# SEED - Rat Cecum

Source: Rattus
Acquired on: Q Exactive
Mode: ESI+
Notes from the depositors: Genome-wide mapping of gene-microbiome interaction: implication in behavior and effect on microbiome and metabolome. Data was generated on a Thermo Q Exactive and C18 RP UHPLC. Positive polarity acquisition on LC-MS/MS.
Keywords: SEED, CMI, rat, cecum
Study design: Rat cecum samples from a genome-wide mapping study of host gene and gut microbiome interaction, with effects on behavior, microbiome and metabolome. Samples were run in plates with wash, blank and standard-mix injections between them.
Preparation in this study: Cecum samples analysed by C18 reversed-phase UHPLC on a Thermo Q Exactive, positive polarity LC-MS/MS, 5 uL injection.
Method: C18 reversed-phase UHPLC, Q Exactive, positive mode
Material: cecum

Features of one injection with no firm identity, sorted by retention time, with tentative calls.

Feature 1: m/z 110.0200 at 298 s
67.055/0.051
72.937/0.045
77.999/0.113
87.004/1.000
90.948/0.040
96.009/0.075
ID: Likely magnesium adduct ion: MgC2H4N3O+. This scan alone may not settle the call. (p = 0.90)

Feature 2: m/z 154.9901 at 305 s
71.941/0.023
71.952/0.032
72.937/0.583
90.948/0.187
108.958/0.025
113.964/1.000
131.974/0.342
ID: Reads as inorganic or metal-containing ion. (p = 0.80)

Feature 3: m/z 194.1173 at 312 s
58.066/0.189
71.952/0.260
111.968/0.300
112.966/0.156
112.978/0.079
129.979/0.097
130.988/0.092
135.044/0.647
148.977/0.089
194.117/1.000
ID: Likely formula C11H16NO2 ([M]+, ion C11H16NO2+).

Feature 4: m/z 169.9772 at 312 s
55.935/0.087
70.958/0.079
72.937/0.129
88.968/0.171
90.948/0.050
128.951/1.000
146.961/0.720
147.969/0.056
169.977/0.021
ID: Reads as inorganic or metal-containing ion. (p = 0.80)

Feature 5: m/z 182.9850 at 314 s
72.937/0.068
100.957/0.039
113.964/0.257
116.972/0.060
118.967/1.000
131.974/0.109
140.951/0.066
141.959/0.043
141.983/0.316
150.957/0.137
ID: Reads as inorganic or metal-containing ion. (p = 0.80)

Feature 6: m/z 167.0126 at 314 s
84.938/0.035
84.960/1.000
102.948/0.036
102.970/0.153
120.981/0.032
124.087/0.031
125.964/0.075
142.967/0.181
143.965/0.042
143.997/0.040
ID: Reads as inorganic or metal-containing ion. (p = 0.80)

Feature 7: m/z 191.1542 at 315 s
58.065/0.032 "C3H8N+"
133.064/0.039
134.096/0.048 "C9H12N+"
135.080/0.047
135.116/0.039 "C10H15+"
148.023/0.032
148.112/0.744 "C10H14N+"
168.946/0.035
174.128/0.143 "C12H16N+"
191.154/1.000 "C12H19N2+ (precursor)"
ID: Likely formula C12H18N2 ([M+H]+, ion C12H19N2+). (p = 0.88)

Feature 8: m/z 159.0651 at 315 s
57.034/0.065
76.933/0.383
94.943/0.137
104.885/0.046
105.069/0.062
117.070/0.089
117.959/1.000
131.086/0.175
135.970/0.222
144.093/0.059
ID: Reads as inorganic or metal-containing ion. (p = 0.80)

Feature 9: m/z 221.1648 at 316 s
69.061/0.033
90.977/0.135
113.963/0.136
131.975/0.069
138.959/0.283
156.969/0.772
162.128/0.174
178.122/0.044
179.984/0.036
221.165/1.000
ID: Reads as inorganic or metal-containing ion. This scan alone may not settle the call. (p = 0.78)

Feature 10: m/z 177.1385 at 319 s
58.066/0.021 "C3H8N+"
88.022/0.019
91.054/0.024 "C7H7+"
93.070/0.021 "C7H9+"
95.086/0.024 "C7H11+"
107.085/0.064 "C8H11+"
119.049/0.071
121.101/0.038 "C9H13+"
134.096/0.313 "C9H12N+"
177.139/1.000 "C11H17N2+ (precursor)"
ID: Likely formula C11H16N2 ([M+H]+, ion C11H17N2+). (p = 0.88).
Possible structures for C11H16N2 [M+H]+ (probability): 1-(3-Methylphenyl)piperazine, Cc1cccc(N2CCNCC2)c1, p=0.10; 1-(4-methylphenyl)piperazine, Cc1ccc(N2CCNCC2)cc1, p=0.06; Ortho-Methylphenylpiperazine, Cc1ccccc1N1CCNCC1, p=0.04; something else, p=0.80

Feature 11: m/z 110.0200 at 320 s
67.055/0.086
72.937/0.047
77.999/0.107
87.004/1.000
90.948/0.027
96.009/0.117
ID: Likely magnesium adduct ion: MgC2H4N3O+. This scan alone may not settle the call. (p = 0.90)

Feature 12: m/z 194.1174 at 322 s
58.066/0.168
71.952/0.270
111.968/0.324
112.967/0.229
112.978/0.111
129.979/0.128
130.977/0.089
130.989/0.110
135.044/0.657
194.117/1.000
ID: Likely formula C11H16NO2 ([M]+, ion C11H16NO2+).

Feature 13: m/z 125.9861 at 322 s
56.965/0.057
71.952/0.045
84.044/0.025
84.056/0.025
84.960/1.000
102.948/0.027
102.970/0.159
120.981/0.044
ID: Likely calcium adduct ion: CaC3H4NO2+. (p = 0.65)

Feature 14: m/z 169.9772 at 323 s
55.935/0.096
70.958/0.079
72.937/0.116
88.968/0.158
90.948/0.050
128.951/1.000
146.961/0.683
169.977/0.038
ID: Reads as inorganic or metal-containing ion. (p = 0.80)

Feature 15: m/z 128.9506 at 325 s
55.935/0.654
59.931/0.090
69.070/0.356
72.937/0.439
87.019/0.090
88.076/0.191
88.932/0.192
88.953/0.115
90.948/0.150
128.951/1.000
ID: Reads as inorganic or metal-containing ion. (p = 0.80)

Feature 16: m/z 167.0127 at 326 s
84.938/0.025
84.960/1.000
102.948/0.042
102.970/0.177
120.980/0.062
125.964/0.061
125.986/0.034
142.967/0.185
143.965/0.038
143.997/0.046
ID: Reads as inorganic or metal-containing ion. (p = 0.80)

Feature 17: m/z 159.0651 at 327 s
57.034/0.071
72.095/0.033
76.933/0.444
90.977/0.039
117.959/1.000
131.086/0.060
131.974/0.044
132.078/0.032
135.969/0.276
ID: Reads as inorganic or metal-containing ion. (p = 0.80)

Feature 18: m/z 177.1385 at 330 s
55.903/0.013
56.916/0.014
58.066/0.025 "C3H8N+"
91.055/0.023 "C7H7+"
119.049/0.067
134.096/0.266 "C9H12N+"
177.138/1.000 "C11H17N2+ (precursor)"
ID: Likely formula C11H16N2 ([M+H]+, ion C11H17N2+). (p = 0.88).
Possible structures for C11H16N2 [M+H]+ (probability): 1-(3-Methylphenyl)piperazine, Cc1cccc(N2CCNCC2)c1, p=0.20; 1-(4-methylphenyl)piperazine, Cc1ccc(N2CCNCC2)cc1, p=0.05; Ortho-Methylphenylpiperazine, Cc1ccccc1N1CCNCC1, p=0.03; 1-methyl-3-phenylpiperazine, CN1CCNC(c2ccccc2)C1, p=0.03; something else, p=0.69

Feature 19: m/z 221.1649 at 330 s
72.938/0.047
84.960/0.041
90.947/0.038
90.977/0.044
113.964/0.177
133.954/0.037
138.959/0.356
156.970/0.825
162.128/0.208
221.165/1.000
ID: Reads as inorganic or metal-containing ion. (p = 0.80)

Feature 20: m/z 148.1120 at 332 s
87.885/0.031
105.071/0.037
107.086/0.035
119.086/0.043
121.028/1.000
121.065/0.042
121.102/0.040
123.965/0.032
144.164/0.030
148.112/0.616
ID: Ion formula probably C10H14N+. Much of the strong signal is not assigned to this ion.

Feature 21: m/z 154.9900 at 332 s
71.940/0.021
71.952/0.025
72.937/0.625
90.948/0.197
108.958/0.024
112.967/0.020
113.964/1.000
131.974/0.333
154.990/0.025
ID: Reads as inorganic or metal-containing ion. (p = 0.80)

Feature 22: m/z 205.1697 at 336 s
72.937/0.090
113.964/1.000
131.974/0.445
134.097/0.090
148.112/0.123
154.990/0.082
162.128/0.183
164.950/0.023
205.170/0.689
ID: Ion formula probably C13H21N2+. The call may need more than this one scan. Much of the strong signal is not assigned to this ion.

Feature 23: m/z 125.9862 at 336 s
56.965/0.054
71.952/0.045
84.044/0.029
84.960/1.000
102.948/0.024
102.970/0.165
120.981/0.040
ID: Likely calcium adduct ion: CaC3H4NO2+. (p = 0.65)

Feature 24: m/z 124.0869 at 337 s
79.054/0.019
81.070/0.011
83.060/0.059 "C4H7N2+"
84.044/0.023
84.056/0.009 "C3H6N3+"
100.024/0.010
106.065/0.033
107.060/0.036 "C6H7N2+"
116.972/0.006
124.087/1.000 "C6H10N3+ (precursor)"
ID: Ion formula C6H10N3+; adduct and structure open. This scan alone may not settle the call. (p = 0.98)

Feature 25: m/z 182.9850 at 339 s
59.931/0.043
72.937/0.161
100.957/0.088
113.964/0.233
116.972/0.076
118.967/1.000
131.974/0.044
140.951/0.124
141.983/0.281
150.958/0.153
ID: Reads as inorganic or metal-containing ion. (p = 0.80)

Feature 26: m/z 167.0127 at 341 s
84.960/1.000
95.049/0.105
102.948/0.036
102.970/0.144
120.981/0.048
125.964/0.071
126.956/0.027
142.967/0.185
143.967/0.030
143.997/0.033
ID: Reads as inorganic or metal-containing ion. (p = 0.80)

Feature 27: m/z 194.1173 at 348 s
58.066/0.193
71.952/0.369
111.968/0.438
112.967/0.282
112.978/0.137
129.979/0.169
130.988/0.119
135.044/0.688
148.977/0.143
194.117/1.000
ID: Likely formula C11H16NO2 ([M]+, ion C11H16NO2+).

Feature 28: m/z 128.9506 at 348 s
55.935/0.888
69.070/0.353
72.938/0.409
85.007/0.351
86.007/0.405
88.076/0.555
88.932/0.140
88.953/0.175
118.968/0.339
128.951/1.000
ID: Likely iron adduct ion: FeC2H3NO2+. This scan alone may not settle the call. (p = 0.95)

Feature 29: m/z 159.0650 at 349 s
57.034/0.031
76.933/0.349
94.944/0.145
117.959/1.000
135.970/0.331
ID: Reads as inorganic or metal-containing ion. (p = 0.80)

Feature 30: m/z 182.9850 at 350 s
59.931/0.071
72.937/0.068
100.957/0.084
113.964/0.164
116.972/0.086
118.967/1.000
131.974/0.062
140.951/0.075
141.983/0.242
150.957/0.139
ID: Reads as inorganic or metal-containing ion. (p = 0.80)

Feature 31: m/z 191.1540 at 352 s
109.102/0.033
138.902/0.037
146.060/0.925
148.112/0.852 "C10H14N+"
168.948/0.045
174.127/0.148 "C12H16N+"
191.154/1.000 "C12H19N2+ (precursor)"
ID: Likely formula C12H18N2 ([M+H]+, ion C12H19N2+). (p = 0.88)

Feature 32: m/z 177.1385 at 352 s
58.066/0.020 "C3H8N+"
91.054/0.020 "C7H7+"
95.085/0.024 "C7H11+"
107.085/0.026 "C8H11+"
119.049/0.089
121.101/0.059 "C9H13+"
134.096/0.388 "C9H12N+"
135.117/0.024 "C10H15+"
153.936/0.017
177.138/1.000 "C11H17N2+ (precursor)"
ID: Likely formula C11H16N2 ([M+H]+, ion C11H17N2+). (p = 0.87).
Possible structures for C11H16N2 [M+H]+ (probability): 1-(3-Methylphenyl)piperazine, Cc1cccc(N2CCNCC2)c1, p=0.20; 1-(4-methylphenyl)piperazine, Cc1ccc(N2CCNCC2)cc1, p=0.05; Ortho-Methylphenylpiperazine, Cc1ccccc1N1CCNCC1, p=0.03; 1-methyl-3-phenylpiperazine, CN1CCNC(c2ccccc2)C1, p=0.03; something else, p=0.69

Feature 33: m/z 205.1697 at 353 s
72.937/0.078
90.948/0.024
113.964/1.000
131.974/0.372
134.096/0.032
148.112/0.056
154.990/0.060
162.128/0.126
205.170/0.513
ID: Ion formula probably C13H21N2+. The call may need more than this one scan. Much of the strong signal is not assigned to this ion.

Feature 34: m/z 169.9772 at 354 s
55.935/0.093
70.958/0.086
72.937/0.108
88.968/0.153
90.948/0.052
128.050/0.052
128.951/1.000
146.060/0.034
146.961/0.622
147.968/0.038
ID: Reads as inorganic or metal-containing ion. (p = 0.80)
